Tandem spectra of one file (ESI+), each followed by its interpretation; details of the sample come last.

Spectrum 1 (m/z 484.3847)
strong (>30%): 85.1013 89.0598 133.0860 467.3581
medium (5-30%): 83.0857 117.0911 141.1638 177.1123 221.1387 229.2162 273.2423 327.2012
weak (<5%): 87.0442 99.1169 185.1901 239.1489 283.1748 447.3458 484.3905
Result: [M+NH4]+ of C24H50O8; a weak lead is CCCCCCCCCCOCCOCCOCCOCCOCCOCCOCCO or something close to it. Class: Organooxygen compounds. Retention time: 306 s.
Annotated peaks: 83.0857 C6H11+; 85.1013 C6H13+; 89.0598 C4H9O2+; 99.1169 C7H15+; 117.0911 C6H13O2+; 133.0860 C6H13O3+; 141.1638 C10H21+; 177.1123 C8H17O4+; 221.1387 C10H21O5+; 229.2162 C14H29O2+; 327.2012 C14H31O8+; 467.3581 C24H51O8+; 484.3905 C24H54NO8+ precursor
Chance of each structure for C24H50O8 [M+NH4]+: CCCCCCCCCCOCCOCCOCCOCCOCCOCCOCCO: 0.65; other: 0.35

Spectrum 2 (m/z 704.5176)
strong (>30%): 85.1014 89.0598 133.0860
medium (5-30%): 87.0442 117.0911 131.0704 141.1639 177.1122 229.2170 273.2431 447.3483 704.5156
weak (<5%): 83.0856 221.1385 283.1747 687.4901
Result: [M+NH4]+ of C34H70O13; a weak lead is CCCCCCCCCCOCCOCCOCCOCCOCCOCCOCCOCCOCCOCCOCCOCCO or something close to it. Class: Organooxygen compounds. Retention time: 306 s.
Annotated peaks: 85.1014 C6H13+; 87.0442 C4H7O2+; 89.0598 C4H9O2+; 117.0911 C6H13O2+; 131.0704 C6H11O3+; 133.0860 C6H13O3+; 141.1639 C10H21+; 177.1122 C8H17O4+; 229.2170 C14H29O2+; 273.2431 C16H33O3+; 704.5156 C34H74NO13+ precursor
Chance of each structure for C34H70O13 [M+NH4]+: CCCCCCCCCCOCCOCCOCCOCCOCCOCCOCCOCCOCCOCCOCCOCCO: 0.54; other: 0.46

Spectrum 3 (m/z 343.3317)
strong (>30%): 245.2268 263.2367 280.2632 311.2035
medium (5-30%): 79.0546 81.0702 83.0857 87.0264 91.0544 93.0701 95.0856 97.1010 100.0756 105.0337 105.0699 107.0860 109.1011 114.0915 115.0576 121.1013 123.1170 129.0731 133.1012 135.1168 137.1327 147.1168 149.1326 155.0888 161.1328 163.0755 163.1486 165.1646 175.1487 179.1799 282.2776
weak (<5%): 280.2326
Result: Ion C20H43N2O2+, likely [M+H]+ of C20H42N2O2; structure open. This scan alone may not settle the call. Retention time: 308 s.
Annotated peaks: 79.0546 C6H7+; 81.0702 C6H9+; 83.0857 C6H11+; 91.0544 C7H7+; 93.0701 C7H9+; 95.0856 C7H11+; 97.1010 C7H13+; 100.0756 C5H10NO+; 105.0699 C8H9+; 107.0860 C8H11+; 109.1011 C8H13+; 114.0915 C6H12NO+; 121.1013 C9H13+; 123.1170 C9H15+; 133.1012 C10H13+; 135.1168 C10H15+; 137.1327 C10H17+; 147.1168 C11H15+; 149.1326 C11H17+; 161.1328 C12H17+; 163.1486 C12H19+; 165.1646 C12H21+; 175.1487 C13H19+; 179.1799 C13H23+; 280.2632 C18H34NO+

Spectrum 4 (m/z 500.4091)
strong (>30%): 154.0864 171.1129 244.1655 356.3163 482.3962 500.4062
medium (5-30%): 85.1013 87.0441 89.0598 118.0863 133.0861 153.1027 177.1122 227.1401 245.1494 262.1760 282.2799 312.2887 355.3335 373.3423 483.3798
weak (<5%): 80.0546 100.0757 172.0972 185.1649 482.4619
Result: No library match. Formula: undetermined. By mass alone: 171.1129 C8H15N2O2+, 154.0864 C8H12NO2+, 153.1027 C8H13N2O+, 133.0861 C6H13O3+, 118.0863 C5H12NO2+, 89.0598 C4H9O2+, 87.0441 C4H7O2+, 85.1013 C6H13+. Retention time: 308 s.

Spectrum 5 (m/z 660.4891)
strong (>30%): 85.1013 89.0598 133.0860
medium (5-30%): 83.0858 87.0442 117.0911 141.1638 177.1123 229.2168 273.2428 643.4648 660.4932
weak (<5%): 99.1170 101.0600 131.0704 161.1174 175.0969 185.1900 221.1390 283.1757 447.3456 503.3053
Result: [M+NH4]+ of C32H66O12; a weak lead is CCCCCCCCCCOCCOCCOCCOCCOCCOCCOCCOCCOCCOCCOCCO or something close to it. Class: Organooxygen compounds. Retention time: 305 s.
Annotated peaks: 83.0858 C6H11+; 85.1013 C6H13+; 87.0442 C4H7O2+; 89.0598 C4H9O2+; 99.1170 C7H15+; 117.0911 C6H13O2+; 131.0704 C6H11O3+; 133.0860 C6H13O3+; 141.1638 C10H21+; 177.1123 C8H17O4+; 221.1390 C10H21O5+; 229.2168 C14H29O2+; 273.2428 C16H33O3+; 643.4648 C32H67O12+; 660.4932 C32H70NO12+ precursor
Chance of each structure for C32H66O12 [M+NH4]+: CCCCCCCCCCOCCOCCOCCOCCOCCOCCOCCOCCOCCOCCOCCO: 0.59; other: 0.41

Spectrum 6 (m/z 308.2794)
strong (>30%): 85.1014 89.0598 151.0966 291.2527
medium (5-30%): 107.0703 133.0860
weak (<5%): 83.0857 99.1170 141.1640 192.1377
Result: [M+NH4]+ of C16H34O4; a weak lead is 2-[2-(2-decoxyethoxy)ethoxy]ethanol, CCCCCCCCCCOCCOCCOCCO or something close to it. Class: Organooxygen compounds. Retention time: 306 s.
Annotated peaks: 85.1014 C6H13+; 107.0703 C4H11O3+; 151.0966 C6H15O4+; 291.2527 C16H35O4+
Chance of each structure for C16H34O4 [M+NH4]+: 2-[2-(2-decoxyethoxy)ethoxy]ethanol, CCCCCCCCCCOCCOCCOCCO: 0.56; 2-[2-[2-(8-methylnonoxy)ethoxy]ethoxy]ethanol, CC(C)CCCCCCCOCCOCCOCCO: 0.11; other: 0.33

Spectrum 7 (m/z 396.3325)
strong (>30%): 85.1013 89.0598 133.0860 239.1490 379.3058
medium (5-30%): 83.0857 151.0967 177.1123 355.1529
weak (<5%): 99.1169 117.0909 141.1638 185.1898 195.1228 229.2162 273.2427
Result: [M+NH4]+ of C20H42O6; a weak lead is 2-[2-[2-[2-(2-decoxyethoxy)ethoxy]ethoxy]ethoxy]ethanol, CCCCCCCCCCOCCOCCOCCOCCOCCO or something close to it. Class: Organooxygen compounds. Retention time: 307 s.
Annotated peaks: 83.0857 C6H11+; 85.1013 C6H13+; 89.0598 C4H9O2+; 99.1169 C7H15+; 133.0860 C6H13O3+; 141.1638 C10H21+; 151.0967 C6H15O4+; 177.1123 C8H17O4+; 195.1228 C8H19O5+; 239.1490 C10H23O6+; 379.3058 C20H43O6+
Chance of each structure for C20H42O6 [M+NH4]+: 2-[2-[2-[2-(2-decoxyethoxy)ethoxy]ethoxy]ethoxy]ethanol, CCCCCCCCCCOCCOCCOCCOCCOCCO: 0.51; CCCCC(C)CCCCOCCOCCOCCOCCOCCO: 0.06; CCCCCCC(C)CCOCCOCCOCCOCCOCCO: 0.05; CC(C)CCCCCCCOCCOCCOCCOCCOCCO: 0.04; CCCCCC(C)CCCOCCOCCOCCOCCOCCO: 0.04; other: 0.30

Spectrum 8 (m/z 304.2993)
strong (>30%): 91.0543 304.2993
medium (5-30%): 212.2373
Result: [M]+ of C21H38N; a weak lead is Benzododecinium, CCCCCCCCCCCC[N+](C)(C)Cc1ccccc1 or something close to it. Class: Benzene and substituted derivatives. Retention time: 309 s.
Annotated peaks: 91.0543 C7H7+; 212.2373 C14H30N+; 304.2993 C21H38N+ precursor
Chance of each structure for C21H38N [M]+: Benzododecinium, CCCCCCCCCCCC[N+](C)(C)Cc1ccccc1: 0.63; other: 0.37

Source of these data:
Species: Amycolatopsis
Mass spectrometer: Q-Exactive
Study design: Non-targeted MS/MS profiling of extracts from Amycolatopsis cell cultures, with blank runs included.
Preparation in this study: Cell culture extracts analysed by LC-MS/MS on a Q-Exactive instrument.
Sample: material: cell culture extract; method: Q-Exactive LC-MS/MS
Study: Amycolatopsis Extracts
Repository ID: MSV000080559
